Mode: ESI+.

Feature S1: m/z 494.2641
strong (>30%): 86.0963 [C5H12N+]
medium (5-30%): 60.0445 [C2H6NO+] 72.0807 [C4H10N+] 104.0527 163.0696 174.0566 192.1155 200.7956 276.1560 [C11H22N3O5+] 287.1422 [C21H19O+] 307.8034
weak (<5%): 56.0576 70.0650 [C4H8N+] 137.1599
Identity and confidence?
Best ion formula, uncertain: C28H36N3O5+. Estimated probability 0.66. Observed at 4.0 min.

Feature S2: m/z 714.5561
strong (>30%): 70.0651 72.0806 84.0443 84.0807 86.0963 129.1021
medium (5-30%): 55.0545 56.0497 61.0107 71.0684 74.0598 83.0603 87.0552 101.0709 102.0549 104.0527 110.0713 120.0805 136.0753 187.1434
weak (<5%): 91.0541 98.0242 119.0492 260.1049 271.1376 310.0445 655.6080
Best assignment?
Low-mass fragments fit 136.0753 C8H10NO+, 129.1021 C6H13N2O+, 120.0805 C8H10N+, 110.0713 C5H8N3+, 102.0549 C4H8NO2+, 101.0709 C4H9N2O+, 87.0552 C3H7N2O+, 86.0963 C5H12N+, 84.0807 C5H10N+, 84.0443 C4H6NO+, 83.0603 C4H7N2+, 74.0598 C3H8NO+, 72.0806 C4H10N+, 70.0651 C4H8N+, 56.0497 C3H6N+, 55.0545 C4H7+. Formula: undetermined. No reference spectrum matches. Observed at 4.4 min.

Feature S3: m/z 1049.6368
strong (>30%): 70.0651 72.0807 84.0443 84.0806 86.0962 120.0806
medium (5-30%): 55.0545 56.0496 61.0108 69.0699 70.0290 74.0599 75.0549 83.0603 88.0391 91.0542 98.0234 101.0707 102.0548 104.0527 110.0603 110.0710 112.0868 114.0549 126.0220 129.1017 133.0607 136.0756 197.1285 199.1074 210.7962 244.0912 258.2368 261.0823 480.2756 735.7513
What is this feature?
Low-mass fragments fit 136.0756 C8H10NO+, 129.1017 C6H13N2O+, 120.0806 C8H10N+, 114.0549 C5H8NO2+, 112.0868 C5H10N3+, 110.0710 C5H8N3+, 110.0603 C6H8NO+, 102.0548 C4H8NO2+, 101.0707 C4H9N2O+, 98.0234 C4H4NO2+, 91.0542 C7H7+, 88.0391 C3H6NO2+, 86.0962 C5H12N+, 84.0806 C5H10N+, 84.0443 C4H6NO+, 83.0603 C4H7N2+, 75.0549 C2H7N2O+, 74.0599 C3H8NO+, 72.0807 C4H10N+, 70.0651 C4H8N+, 70.0290 C3H4NO+, 69.0699 C5H9+, 56.0496 C3H6N+, 55.0545 C4H7+. Formula: undetermined. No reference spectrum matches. Observed at 5.1 min.

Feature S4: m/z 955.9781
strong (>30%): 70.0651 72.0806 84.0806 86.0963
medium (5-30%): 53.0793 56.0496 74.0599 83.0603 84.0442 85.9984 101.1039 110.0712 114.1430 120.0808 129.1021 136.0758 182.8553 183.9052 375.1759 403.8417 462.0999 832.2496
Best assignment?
Low-mass fragments fit 136.0758 C8H10NO+, 129.1021 C6H13N2O+, 120.0808 C8H10N+, 110.0712 C5H8N3+, 86.0963 C5H12N+, 84.0806 C5H10N+, 84.0442 C4H6NO+, 83.0603 C4H7N2+, 74.0599 C3H8NO+, 72.0806 C4H10N+, 70.0651 C4H8N+, 56.0496 C3H6N+. Formula: undetermined. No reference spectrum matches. Observed at 5.2 min.

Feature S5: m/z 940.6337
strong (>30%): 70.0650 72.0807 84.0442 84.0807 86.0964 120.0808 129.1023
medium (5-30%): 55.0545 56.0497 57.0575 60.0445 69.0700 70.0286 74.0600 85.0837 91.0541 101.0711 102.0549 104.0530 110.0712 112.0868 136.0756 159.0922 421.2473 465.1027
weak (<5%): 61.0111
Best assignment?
Low-mass fragments fit 136.0756 C8H10NO+, 129.1023 C6H13N2O+, 120.0808 C8H10N+, 112.0868 C5H10N3+, 110.0712 C5H8N3+, 102.0549 C4H8NO2+, 101.0711 C4H9N2O+, 91.0541 C7H7+, 86.0964 C5H12N+, 84.0807 C5H10N+, 84.0442 C4H6NO+, 74.0600 C3H8NO+, 72.0807 C4H10N+, 70.0650 C4H8N+, 70.0286 C3H4NO+, 69.0700 C5H9+, 60.0445 C2H6NO+, 56.0497 C3H6N+, 55.0545 C4H7+. Formula: undetermined. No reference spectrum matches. Observed at 5.3 min.

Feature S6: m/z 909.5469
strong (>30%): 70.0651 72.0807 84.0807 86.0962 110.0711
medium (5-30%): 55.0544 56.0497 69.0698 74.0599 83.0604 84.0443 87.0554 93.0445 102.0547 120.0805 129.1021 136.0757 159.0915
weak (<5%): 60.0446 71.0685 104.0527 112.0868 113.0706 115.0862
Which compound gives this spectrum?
Low-mass fragments fit 159.0915 C10H11N2+, 136.0757 C8H10NO+, 129.1021 C6H13N2O+, 120.0805 C8H10N+, 110.0711 C5H8N3+, 102.0547 C4H8NO2+, 93.0445 C5H5N2+, 87.0554 C3H7N2O+, 86.0962 C5H12N+, 84.0807 C5H10N+, 84.0443 C4H6NO+, 83.0604 C4H7N2+, 74.0599 C3H8NO+, 72.0807 C4H10N+, 70.0651 C4H8N+, 69.0698 C5H9+, 56.0497 C3H6N+, 55.0544 C4H7+. Formula: undetermined. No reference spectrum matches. Observed at 5.3 min.

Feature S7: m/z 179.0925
strong (>30%): 95.0603 [C5H7N2+ loss of C3H4N2O] 137.0820 [C6H9N4+ loss of C2H2O]
medium (5-30%): 56.0499 [C3H6N+] 59.0494 [C3H7O+] 68.0497 [C4H6N+] 69.0447 [C3H5N2+] 70.0654 [C4H8N+] 95.9184 96.0559 [C4H6N3+ loss of C4H5NO] 97.0762 [C5H9N2+ loss of C3H2N2O] 111.0921 [C6H11N2+ loss of C2N2O] 120.0550 [C6H6N3+ loss of C2H5NO] 136.0872 [C7H10N3+ loss of HNCO] 138.0667 [C6H8N3O+ loss of C2H3N] 138.1031 162.1017 179.0932 [C8H11N4O+ (precursor)]
Annotation?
Ion C8H11N4O+, likely [M+H]+ of C8H10N4O; structure open. Estimated probability 0.88. Observed at 9.2 min.

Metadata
Organism: Mus musculus
Instrument: Q Exactive
Extract: 70% methanol
Material: jejunum
Genotype: wild type
Project: BAAT knockout mouse metabolome
